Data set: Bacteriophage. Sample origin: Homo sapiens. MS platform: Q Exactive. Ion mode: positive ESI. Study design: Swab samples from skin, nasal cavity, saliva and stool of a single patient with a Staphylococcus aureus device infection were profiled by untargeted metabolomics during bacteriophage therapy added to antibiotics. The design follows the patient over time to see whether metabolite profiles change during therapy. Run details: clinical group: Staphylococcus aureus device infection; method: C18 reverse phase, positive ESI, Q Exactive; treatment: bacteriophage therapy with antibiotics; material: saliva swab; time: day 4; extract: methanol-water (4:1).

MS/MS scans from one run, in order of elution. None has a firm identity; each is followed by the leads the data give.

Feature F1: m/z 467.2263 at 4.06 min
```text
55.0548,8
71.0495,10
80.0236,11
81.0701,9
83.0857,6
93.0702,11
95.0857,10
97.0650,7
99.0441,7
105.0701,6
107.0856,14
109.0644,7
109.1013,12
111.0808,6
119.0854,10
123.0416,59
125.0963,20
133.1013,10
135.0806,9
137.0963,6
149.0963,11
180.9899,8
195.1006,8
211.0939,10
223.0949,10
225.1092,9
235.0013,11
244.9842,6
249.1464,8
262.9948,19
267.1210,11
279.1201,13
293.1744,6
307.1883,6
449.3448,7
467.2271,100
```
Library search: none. Formula: undetermined. Fragments with one fitting formula: 149.0963 C10H13O+, 137.0963 C9H13O+, 135.0806 C9H11O+, 133.1013 C10H13+, 125.0963 C8H13O+, 119.0854 C9H11+, 111.0808 C7H11O+, 109.1013 C8H13+, 107.0856 C8H11+, 105.0701 C8H9+, 99.0441 C5H7O2+, 97.0650 C6H9O+, 95.0857 C7H11+, 93.0702 C7H9+, 83.0857 C6H11+, 81.0701 C6H9+, 71.0495 C4H7O+, 55.0548 C4H7+.

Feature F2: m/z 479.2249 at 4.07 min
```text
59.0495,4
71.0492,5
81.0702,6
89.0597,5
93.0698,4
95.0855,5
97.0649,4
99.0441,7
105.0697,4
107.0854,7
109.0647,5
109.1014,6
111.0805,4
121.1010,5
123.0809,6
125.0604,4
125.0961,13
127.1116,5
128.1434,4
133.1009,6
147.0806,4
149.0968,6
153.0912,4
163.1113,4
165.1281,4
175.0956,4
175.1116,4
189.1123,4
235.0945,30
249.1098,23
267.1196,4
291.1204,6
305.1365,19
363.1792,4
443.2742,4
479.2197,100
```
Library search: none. Formula: undetermined. Fragments with one fitting formula: 165.1281 C11H17O+, 149.0968 C10H13O+, 133.1009 C10H13+, 128.1434 C8H18N+, 127.1116 C8H15O+, 125.0961 C8H13O+, 125.0604 C7H9O2+, 123.0809 C8H11O+, 121.1010 C9H13+, 111.0805 C7H11O+, 109.1014 C8H13+, 109.0647 C7H9O+, 107.0854 C8H11+, 105.0697 C8H9+, 99.0441 C5H7O2+, 97.0649 C6H9O+, 95.0855 C7H11+, 93.0698 C7H9+, 89.0597 C4H9O2+, 81.0702 C6H9+, 71.0492 C4H7O+, 59.0495 C3H7O+.

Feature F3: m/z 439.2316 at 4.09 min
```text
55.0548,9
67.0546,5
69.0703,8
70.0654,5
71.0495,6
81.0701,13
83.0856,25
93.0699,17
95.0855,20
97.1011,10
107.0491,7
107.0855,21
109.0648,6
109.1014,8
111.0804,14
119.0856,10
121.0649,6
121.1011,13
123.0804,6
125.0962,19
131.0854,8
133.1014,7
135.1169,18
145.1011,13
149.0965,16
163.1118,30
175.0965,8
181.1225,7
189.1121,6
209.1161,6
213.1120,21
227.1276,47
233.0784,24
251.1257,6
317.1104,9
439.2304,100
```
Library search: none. Formula: undetermined. Fragments with one fitting formula: 163.1118 C11H15O+, 149.0965 C10H13O+, 145.1011 C11H13+, 135.1169 C10H15+, 133.1014 C10H13+, 131.0854 C10H11+, 125.0962 C8H13O+, 123.0804 C8H11O+, 121.1011 C9H13+, 121.0649 C8H9O+, 119.0856 C9H11+, 111.0804 C7H11O+, 109.1014 C8H13+, 109.0648 C7H9O+, 107.0855 C8H11+, 107.0491 C7H7O+, 97.1011 C7H13+, 95.0855 C7H11+, 93.0699 C7H9+, 83.0856 C6H11+, 81.0701 C6H9+, 71.0495 C4H7O+, 70.0654 C4H8N+, 69.0703 C5H9+, 67.0546 C5H7+, 55.0548 C4H7+.

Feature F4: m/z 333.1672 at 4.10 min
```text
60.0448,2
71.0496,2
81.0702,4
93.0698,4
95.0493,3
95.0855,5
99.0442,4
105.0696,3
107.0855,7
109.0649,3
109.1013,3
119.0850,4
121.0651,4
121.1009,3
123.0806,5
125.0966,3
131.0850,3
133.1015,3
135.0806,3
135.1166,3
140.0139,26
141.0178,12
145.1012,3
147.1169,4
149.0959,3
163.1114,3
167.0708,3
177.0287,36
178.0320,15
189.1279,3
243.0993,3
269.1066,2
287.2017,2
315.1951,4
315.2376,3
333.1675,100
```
Tentative composition C17H26NaO5+. A better scan would help confirm this.

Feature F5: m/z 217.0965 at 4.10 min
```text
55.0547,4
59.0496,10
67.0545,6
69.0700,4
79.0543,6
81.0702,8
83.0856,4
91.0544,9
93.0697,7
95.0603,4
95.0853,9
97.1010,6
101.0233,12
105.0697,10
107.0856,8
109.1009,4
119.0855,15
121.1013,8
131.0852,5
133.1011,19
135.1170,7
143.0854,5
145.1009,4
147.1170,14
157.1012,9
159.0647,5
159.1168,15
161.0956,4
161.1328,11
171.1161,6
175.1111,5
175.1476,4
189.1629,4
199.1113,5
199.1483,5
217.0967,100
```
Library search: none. Formula: undetermined. Fragments with one fitting formula: 145.1009 C11H13+, 143.0854 C11H11+, 133.1011 C10H13+, 131.0852 C10H11+, 121.1013 C9H13+, 119.0855 C9H11+, 107.0856 C8H11+, 105.0697 C8H9+, 97.1010 C7H13+, 95.0853 C7H11+, 95.0603 C5H7N2+, 93.0697 C7H9+, 91.0544 C7H7+, 83.0856 C6H11+, 81.0702 C6H9+, 79.0543 C6H7+, 69.0700 C5H9+, 67.0545 C5H7+, 59.0496 C3H7O+, 55.0547 C4H7+.

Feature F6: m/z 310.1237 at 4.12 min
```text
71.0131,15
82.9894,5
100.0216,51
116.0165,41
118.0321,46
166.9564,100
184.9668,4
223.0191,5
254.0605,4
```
Tentative composition C12H25NO4PS+. Estimated probability 0.67.
Peak formulas, by exact mass: 82.9894 H4O3P+; 100.0216 C4H6NS+; 116.0165 C4H6NOS+; 118.0321 C4H8NOS+; 166.9564 C3H4O4PS+; 223.0191 C7H12O4PS+ (loss of C5H13N); 254.0605 C8H17NO4PS+ (loss of C4H8)
Possible structures for C12H24NO4PS [M+H]+ (probability): CCCCOP(=O)(OCCCC)SC=CC(=O)NC (in silico): 0.13; other: 0.87

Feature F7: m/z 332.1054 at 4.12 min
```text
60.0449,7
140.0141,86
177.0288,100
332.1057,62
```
Tentative composition C12H24NNaO4PS+. Estimated probability 0.52.
Peak formulas, by exact mass: 60.0449 C2H6NO+; 177.0288 C4H11NaO4P+; 332.1057 precursor

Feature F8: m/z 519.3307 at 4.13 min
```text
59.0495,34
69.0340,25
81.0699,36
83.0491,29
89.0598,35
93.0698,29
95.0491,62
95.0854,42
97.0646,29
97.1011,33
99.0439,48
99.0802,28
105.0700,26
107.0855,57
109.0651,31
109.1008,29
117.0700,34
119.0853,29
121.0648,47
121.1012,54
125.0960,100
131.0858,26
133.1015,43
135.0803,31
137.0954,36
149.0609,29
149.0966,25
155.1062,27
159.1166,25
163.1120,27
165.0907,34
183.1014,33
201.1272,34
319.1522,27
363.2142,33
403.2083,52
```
Tentative composition C30H47O7+. A better scan would help confirm this. Estimated probability 0.70.
Peak formulas, by exact mass: 59.0495 C3H7O+; 69.0340 C4H5O+; 81.0699 C6H9+; 83.0491 C5H7O+; 93.0698 C7H9+; 95.0491 C6H7O+; 95.0854 C7H11+; 97.0646 C6H9O+; 97.1011 C7H13+; 99.0439 C5H7O2+; 99.0802 C6H11O+; 105.0700 C8H9+; 107.0855 C8H11+; 109.0651 C7H9O+; 109.1008 C8H13+; 117.0700 C9H9+; 119.0853 C9H11+; 121.0648 C8H9O+; 121.1012 C9H13+; 125.0960 C8H13O+; 131.0858 C10H11+; 133.1015 C10H13+; 135.0803 C9H11O+; 137.0954 C9H13O+; 149.0966 C10H13O+; 155.1062 C9H15O2+; 159.1166 C12H15+; 163.1120 C11H15O+; 165.0907 C10H13O2+; 183.1014 C10H15O3+; 201.1272 C14H17O+
Possible structures for C30H46O7 [M+H]+ (probability): Cucurbitacin F, CC(C)(O)C=CC(=O)C(C)(O)C1C(O)CC2(C)C3CC=C4C(CC(O)C(O)C4(C)C)C3(C)C(=O)CC12C: 0.16; other: 0.84

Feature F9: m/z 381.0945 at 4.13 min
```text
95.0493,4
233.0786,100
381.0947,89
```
Tentative composition C19H18NaO7+. A better scan would help confirm this. Estimated probability 0.73.
Peak formulas, by exact mass: 95.0493 C6H7O+; 233.0786 C11H14NaO4+; 381.0947 precursor

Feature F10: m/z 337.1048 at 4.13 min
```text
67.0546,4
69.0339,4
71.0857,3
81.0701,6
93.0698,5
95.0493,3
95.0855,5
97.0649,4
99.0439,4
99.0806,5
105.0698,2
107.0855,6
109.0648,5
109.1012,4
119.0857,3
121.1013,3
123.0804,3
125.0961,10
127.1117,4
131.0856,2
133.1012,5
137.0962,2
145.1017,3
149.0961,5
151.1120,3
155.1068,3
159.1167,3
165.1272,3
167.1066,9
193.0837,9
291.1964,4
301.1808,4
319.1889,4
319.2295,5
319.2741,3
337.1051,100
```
Tentative composition C18H18NaO5+. Another ion of the same compound would help confirm this. Estimated probability 0.74.
Peak formulas, by exact mass: 67.0546 C5H7+; 69.0339 C4H5O+; 71.0857 C5H11+; 81.0701 C6H9+; 93.0698 C7H9+; 95.0493 C6H7O+; 95.0855 C7H11+; 97.0649 C6H9O+; 99.0439 C5H7O2+; 99.0806 C6H11O+; 105.0698 C8H9+; 107.0855 C8H11+; 109.0648 C7H9O+; 109.1012 C8H13+; 119.0857 C9H11+; 121.1013 C9H13+; 123.0804 C8H11O+; 125.0961 C8H13O+; 131.0856 C10H11+; 133.1012 C10H13+; 137.0962 C9H13O+; 145.1017 C11H13+; 149.0961 C10H13O+; 151.1120 C10H15O+; 159.1167 C12H15+; 167.1066 C10H15O2+; 337.1051 precursor

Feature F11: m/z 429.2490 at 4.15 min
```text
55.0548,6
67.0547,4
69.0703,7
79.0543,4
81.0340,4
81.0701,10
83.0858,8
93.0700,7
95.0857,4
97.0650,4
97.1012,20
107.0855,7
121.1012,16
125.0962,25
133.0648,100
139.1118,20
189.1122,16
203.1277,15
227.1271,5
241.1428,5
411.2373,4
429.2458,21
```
Composition C22H37O8+; not identified further. A better scan would help confirm this. Estimated probability 0.96.
Peak formulas, by exact mass: 55.0548 C4H7+; 67.0547 C5H7+; 69.0703 C5H9+; 79.0543 C6H7+; 81.0340 C5H5O+; 81.0701 C6H9+; 83.0858 C6H11+; 93.0700 C7H9+; 95.0857 C7H11+; 97.0650 C6H9O+; 97.1012 C7H13+; 107.0855 C8H11+; 121.1012 C9H13+; 125.0962 C8H13O+; 133.0648 C9H9O+; 139.1118 C9H15O+; 189.1122 C9H17O4+; 203.1277 C10H19O4+; 227.1271 C12H19O4+; 241.1428 C13H21O4+; 411.2373 C22H35O7+ (loss of H2O); 429.2458 precursor

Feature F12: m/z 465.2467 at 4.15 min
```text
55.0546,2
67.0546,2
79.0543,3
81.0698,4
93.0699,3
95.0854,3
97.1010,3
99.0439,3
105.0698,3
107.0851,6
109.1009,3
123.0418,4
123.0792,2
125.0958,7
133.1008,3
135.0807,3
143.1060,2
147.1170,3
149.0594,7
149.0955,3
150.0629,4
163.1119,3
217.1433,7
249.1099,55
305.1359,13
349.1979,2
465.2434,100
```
Ion C23H38NaO8+, likely [M+Na]+ of C23H38O8; structure open. Estimated probability 0.83.
Peak formulas, by exact mass: 55.0546 C4H7+; 67.0546 C5H7+; 79.0543 C6H7+; 81.0698 C6H9+; 93.0699 C7H9+; 95.0854 C7H11+; 97.1010 C7H13+; 99.0439 C5H7O2+; 105.0698 C8H9+; 107.0851 C8H11+; 109.1009 C8H13+; 123.0418 C5H8NaO2+; 125.0958 C8H13O+; 133.1008 C10H13+; 135.0807 C9H11O+; 143.1060 C8H15O2+; 147.1170 C11H15+; 149.0594 C9H9O2+; 149.0955 C10H13O+; 163.1119 C11H15O+; 217.1433 C11H21O4+; 249.1099 C12H18NaO4+; 305.1359 C15H22NaO5+; 349.1979 C18H30NaO5+; 465.2434 precursor

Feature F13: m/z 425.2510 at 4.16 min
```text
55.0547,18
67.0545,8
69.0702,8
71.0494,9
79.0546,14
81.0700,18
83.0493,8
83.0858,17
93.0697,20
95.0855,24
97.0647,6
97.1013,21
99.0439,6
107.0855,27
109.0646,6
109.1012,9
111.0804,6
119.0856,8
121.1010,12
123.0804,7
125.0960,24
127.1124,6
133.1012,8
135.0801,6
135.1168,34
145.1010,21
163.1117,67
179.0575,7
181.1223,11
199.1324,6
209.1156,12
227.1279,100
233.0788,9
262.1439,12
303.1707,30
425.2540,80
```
Ion C23H37O7+, likely [M+H]+ of C23H36O7; structure open. Estimated probability 0.75.
Peak formulas, by exact mass: 55.0547 C4H7+; 67.0545 C5H7+; 69.0702 C5H9+; 71.0494 C4H7O+; 79.0546 C6H7+; 81.0700 C6H9+; 83.0493 C5H7O+; 83.0858 C6H11+; 93.0697 C7H9+; 95.0855 C7H11+; 97.0647 C6H9O+; 97.1013 C7H13+; 99.0439 C5H7O2+; 107.0855 C8H11+; 109.0646 C7H9O+; 109.1012 C8H13+; 111.0804 C7H11O+; 119.0856 C9H11+; 121.1010 C9H13+; 123.0804 C8H11O+; 125.0960 C8H13O+; 127.1124 C8H15O+; 133.1012 C10H13+; 135.0801 C9H11O+; 135.1168 C10H15+; 145.1010 C11H13+; 163.1117 C11H15O+; 181.1223 C11H17O2+; 199.1324 C11H19O3+; 227.1279 C12H19O4+; 425.2540 precursor

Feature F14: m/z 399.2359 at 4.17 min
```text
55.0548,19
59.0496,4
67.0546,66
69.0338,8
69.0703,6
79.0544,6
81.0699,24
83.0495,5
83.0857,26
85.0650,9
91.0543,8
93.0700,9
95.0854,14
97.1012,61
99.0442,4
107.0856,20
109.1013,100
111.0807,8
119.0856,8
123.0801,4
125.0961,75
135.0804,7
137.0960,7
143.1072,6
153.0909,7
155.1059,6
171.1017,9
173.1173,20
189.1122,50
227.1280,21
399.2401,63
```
Ion C21H35O7+, likely [M+H]+ of C21H34O7; structure open. Estimated probability 0.72.
Peak formulas, by exact mass: 55.0548 C4H7+; 59.0496 C3H7O+; 67.0546 C5H7+; 69.0338 C4H5O+; 69.0703 C5H9+; 79.0544 C6H7+; 81.0699 C6H9+; 83.0495 C5H7O+; 83.0857 C6H11+; 85.0650 C5H9O+; 91.0543 C7H7+; 93.0700 C7H9+; 95.0854 C7H11+; 97.1012 C7H13+; 99.0442 C5H7O2+; 107.0856 C8H11+; 109.1013 C8H13+; 111.0807 C7H11O+; 119.0856 C9H11+; 123.0801 C8H11O+; 125.0961 C8H13O+; 135.0804 C9H11O+; 137.0960 C9H13O+; 143.1072 C8H15O2+; 153.0909 C9H13O2+; 155.1059 C9H15O2+; 171.1017 C9H15O3+; 173.1173 C9H17O3+; 189.1122 C9H17O4+; 227.1280 C12H19O4+; 399.2401 precursor

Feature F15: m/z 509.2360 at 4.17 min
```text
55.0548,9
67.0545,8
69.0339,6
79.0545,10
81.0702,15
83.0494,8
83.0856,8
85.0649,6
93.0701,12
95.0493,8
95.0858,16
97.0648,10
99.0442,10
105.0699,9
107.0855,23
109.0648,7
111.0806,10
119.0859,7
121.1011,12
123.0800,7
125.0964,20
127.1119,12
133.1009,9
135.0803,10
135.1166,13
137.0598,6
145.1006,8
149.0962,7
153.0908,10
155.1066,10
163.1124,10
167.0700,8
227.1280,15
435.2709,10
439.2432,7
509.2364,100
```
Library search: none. Formula candidates: C26H37O10+ (score 0.21, explains 96%). Fragments with one fitting formula: 163.1124 C11H15O+, 155.1066 C9H15O2+, 149.0962 C10H13O+, 145.1006 C11H13+, 135.1166 C10H15+, 135.0803 C9H11O+, 133.1009 C10H13+, 127.1119 C8H15O+, 125.0964 C8H13O+, 121.1011 C9H13+, 119.0859 C9H11+, 111.0806 C7H11O+, 109.0648 C7H9O+, 107.0855 C8H11+, 105.0699 C8H9+, 99.0442 C5H7O2+, 97.0648 C6H9O+, 95.0858 C7H11+, 95.0493 C6H7O+, 93.0701 C7H9+, 85.0649 C5H9O+, 83.0856 C6H11+, 83.0494 C5H7O+, 81.0702 C6H9+, 79.0545 C6H7+, 69.0339 C4H5O+, 67.0545 C5H7+, 55.0548 C4H7+.

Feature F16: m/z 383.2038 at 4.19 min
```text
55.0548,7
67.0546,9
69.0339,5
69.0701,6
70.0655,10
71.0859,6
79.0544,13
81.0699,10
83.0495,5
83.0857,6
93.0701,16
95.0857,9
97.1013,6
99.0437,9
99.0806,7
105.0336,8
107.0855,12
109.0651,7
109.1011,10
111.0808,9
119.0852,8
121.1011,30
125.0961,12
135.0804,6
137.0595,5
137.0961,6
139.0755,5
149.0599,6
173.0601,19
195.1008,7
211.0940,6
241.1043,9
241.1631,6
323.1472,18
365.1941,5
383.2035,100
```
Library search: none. Formula: undetermined. Precursor loses H2O to 365.1941. Fragments with one fitting formula: 137.0961 C9H13O+, 135.0804 C9H11O+, 125.0961 C8H13O+, 121.1011 C9H13+, 119.0852 C9H11+, 111.0808 C7H11O+, 109.1011 C8H13+, 109.0651 C7H9O+, 107.0855 C8H11+, 99.0806 C6H11O+, 97.1013 C7H13+, 95.0857 C7H11+, 93.0701 C7H9+, 83.0857 C6H11+, 83.0495 C5H7O+, 81.0699 C6H9+, 79.0544 C6H7+, 71.0859 C5H11+, 70.0655 C4H8N+, 69.0701 C5H9+, 69.0339 C4H5O+, 67.0546 C5H7+, 55.0548 C4H7+.
